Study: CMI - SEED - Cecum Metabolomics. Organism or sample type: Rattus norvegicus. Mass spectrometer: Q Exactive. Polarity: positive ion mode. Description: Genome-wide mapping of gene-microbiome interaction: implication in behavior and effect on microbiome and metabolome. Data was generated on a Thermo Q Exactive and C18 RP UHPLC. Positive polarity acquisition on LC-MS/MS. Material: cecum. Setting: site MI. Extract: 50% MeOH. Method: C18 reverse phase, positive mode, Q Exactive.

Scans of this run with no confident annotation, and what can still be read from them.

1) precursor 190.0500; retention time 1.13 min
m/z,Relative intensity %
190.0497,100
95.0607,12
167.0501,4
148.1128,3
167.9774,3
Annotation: Best ion formula, uncertain: C10H8NO3+. This scan alone may not settle the call.

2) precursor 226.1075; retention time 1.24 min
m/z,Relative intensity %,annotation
226.1072,100,C11H16NO4+ (precursor)
126.0548,64,C6H8NO2+ (C5H8O2 lost)
101.0596,28,C5H9O2+ (C6H7NO2 lost)
55.0547,14,C4H7+ (C7H9NO4 lost)
180.1017,12,C10H14NO2+ (CH2O2 lost)
83.0492,7,C5H7O+ (C6H9NO3 lost)
157.0605,6,
122.0708,2,
59.0494,2,
181.1451,2,
Annotation: Best ion formula, uncertain: C11H16NO4+. Confidence 0.63.
Candidates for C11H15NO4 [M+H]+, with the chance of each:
5-(3-hydroxy-2-methyl-4-oxo-1-pyridinyl)pentanoic acid, Cc1c(O)c(=O)ccn1CCCCC(=O)O: 0.35
something else: 0.65

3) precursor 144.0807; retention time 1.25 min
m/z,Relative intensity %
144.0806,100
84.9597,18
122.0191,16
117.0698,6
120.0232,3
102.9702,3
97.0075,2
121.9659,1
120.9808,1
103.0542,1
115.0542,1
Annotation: Best ion formula, uncertain: C10H10N+. The call may need more than this one scan.

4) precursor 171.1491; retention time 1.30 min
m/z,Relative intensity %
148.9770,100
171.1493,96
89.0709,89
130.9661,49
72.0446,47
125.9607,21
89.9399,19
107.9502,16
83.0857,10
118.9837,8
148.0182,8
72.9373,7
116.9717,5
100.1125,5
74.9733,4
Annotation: Best ion formula, uncertain: C9H19N2O+.

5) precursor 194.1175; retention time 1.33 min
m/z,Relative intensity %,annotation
194.1172,100,C11H16NO2+ (precursor)
135.0439,64,C8H7O2+ (C3H9N lost)
58.0656,24,C3H8N+ (C8H8O2 lost)
107.0487,5,C7H7O+ (C4H9NO lost)
71.9520,2,
136.0473,2,
127.9587,1,
149.0575,1,
Annotation: [M]+ of C11H16NO2; best candidate, uncertain: (4-carboxyphenyl)methyl-trimethylazanium, C[N+](C)(C)Cc1ccc(C(=O)O)cc1. Confidence 0.58.
Candidates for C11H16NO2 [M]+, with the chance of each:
(4-carboxyphenyl)methyl-trimethylazanium, C[N+](C)(C)Cc1ccc(C(=O)O)cc1: 0.58
(3-carboxyphenyl)methyl-trimethylazanium, C[N+](C)(C)Cc1cccc(C(=O)O)c1: 0.06
something else: 0.36

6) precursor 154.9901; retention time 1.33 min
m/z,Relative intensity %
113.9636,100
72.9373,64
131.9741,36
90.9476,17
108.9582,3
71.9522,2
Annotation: Reads as inorganic or metal-containing ion. Confidence 0.80.

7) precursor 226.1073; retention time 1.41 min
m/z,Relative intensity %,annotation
226.1073,100,C11H16NO4+ (precursor)
126.0548,71,C6H8NO2+ (C5H8O2 lost)
101.0597,36,C5H9O2+ (C6H7NO2 lost)
55.0547,26,C4H7+ (C7H9NO4 lost)
157.0606,10,
59.0495,7,C3H7O+ (C8H9NO3 lost)
83.0492,4,C5H7O+ (C6H9NO3 lost)
181.1446,4,
90.9767,2,
198.7637,2,
173.9744,2,
111.1232,2,
110.9050,1,
Annotation: Best ion formula, uncertain: C11H16NO4+. Confidence 0.63.
Candidates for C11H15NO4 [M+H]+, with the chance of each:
5-(3-hydroxy-2-methyl-4-oxo-1-pyridinyl)pentanoic acid, Cc1c(O)c(=O)ccn1CCCCC(=O)O: 0.35
something else: 0.65

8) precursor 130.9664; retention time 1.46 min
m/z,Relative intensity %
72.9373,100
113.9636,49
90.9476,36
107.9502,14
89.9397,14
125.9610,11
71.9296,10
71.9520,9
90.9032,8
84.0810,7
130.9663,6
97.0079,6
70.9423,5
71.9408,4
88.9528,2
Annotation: Reads as inorganic or metal-containing ion. Confidence 0.80.

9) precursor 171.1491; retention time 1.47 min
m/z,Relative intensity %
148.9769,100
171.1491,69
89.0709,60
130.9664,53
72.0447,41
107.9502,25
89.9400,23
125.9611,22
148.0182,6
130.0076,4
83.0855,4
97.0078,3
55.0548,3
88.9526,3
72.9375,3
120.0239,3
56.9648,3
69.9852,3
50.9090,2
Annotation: Best ion formula, uncertain: C9H19N2O+. Some main peaks are unassigned, so the spectrum may be mixed.

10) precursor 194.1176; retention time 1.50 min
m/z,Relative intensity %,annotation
194.1174,100,C11H16NO2+ (precursor)
135.0439,68,C8H7O2+ (C3H9N lost)
58.0656,25,C3H8N+ (C8H8O2 lost)
107.0490,2,
105.0694,2,
100.9413,1,
136.0464,1,
Annotation: [M]+ of C11H16NO2; best candidate, uncertain: (4-carboxyphenyl)methyl-trimethylazanium, C[N+](C)(C)Cc1ccc(C(=O)O)cc1. Confidence 0.58.
Candidates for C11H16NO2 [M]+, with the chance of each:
(4-carboxyphenyl)methyl-trimethylazanium, C[N+](C)(C)Cc1ccc(C(=O)O)cc1: 0.58
(3-carboxyphenyl)methyl-trimethylazanium, C[N+](C)(C)Cc1cccc(C(=O)O)c1: 0.06
something else: 0.36

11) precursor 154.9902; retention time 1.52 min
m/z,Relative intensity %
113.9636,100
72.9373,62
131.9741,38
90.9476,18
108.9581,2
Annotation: Reads as inorganic or metal-containing ion. Confidence 0.80.

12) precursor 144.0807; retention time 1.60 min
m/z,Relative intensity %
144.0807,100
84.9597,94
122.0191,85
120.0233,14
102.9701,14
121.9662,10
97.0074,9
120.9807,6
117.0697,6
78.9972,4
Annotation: Best ion formula, uncertain: C10H10N+. The call may need more than this one scan. Some main peaks are unassigned, so the spectrum may be mixed.

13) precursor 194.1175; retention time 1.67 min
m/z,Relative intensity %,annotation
194.1173,100,C11H16NO2+ (precursor)
135.0439,61,C8H7O2+ (C3H9N lost)
58.0656,20,C3H8N+ (C8H8O2 lost)
136.0469,2,
70.0998,1,
Annotation: Ion C11H16NO2+, likely [M+H]+ of C11H15NO2; structure open. Confidence 0.90.
Candidates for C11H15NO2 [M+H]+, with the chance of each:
1,3-Benzodioxolylbutanamine, CCC(N)Cc1ccc2c(c1)OCO2: 0.20
3-[[ethyl(methyl)amino]methyl]benzoic acid, CCN(C)Cc1cccc(C(=O)O)c1: 0.05
something else: 0.75

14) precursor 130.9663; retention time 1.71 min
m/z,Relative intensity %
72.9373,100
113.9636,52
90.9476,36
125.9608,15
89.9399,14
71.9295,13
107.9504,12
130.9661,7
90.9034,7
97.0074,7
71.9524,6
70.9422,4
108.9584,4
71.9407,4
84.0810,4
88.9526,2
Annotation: Reads as inorganic or metal-containing ion. Confidence 0.80.

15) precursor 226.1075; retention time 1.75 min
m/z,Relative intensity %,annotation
226.1075,100,C11H16NO4+ (precursor)
126.0549,75,C6H8NO2+ (C5H8O2 lost)
101.0595,30,C5H9O2+ (C6H7NO2 lost)
55.0548,18,C4H7+ (C7H9NO4 lost)
157.0609,13,
83.0493,10,C5H7O+ (C6H9NO3 lost)
90.9763,5,
208.0965,3,C11H14NO3+ (H2O lost)
56.8900,2,
Annotation: Best ion formula, uncertain: C11H16NO4+. Confidence 0.63.
Candidates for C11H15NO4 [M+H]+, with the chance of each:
5-(3-hydroxy-2-methyl-4-oxo-1-pyridinyl)pentanoic acid, Cc1c(O)c(=O)ccn1CCCCC(=O)O: 0.35
something else: 0.65
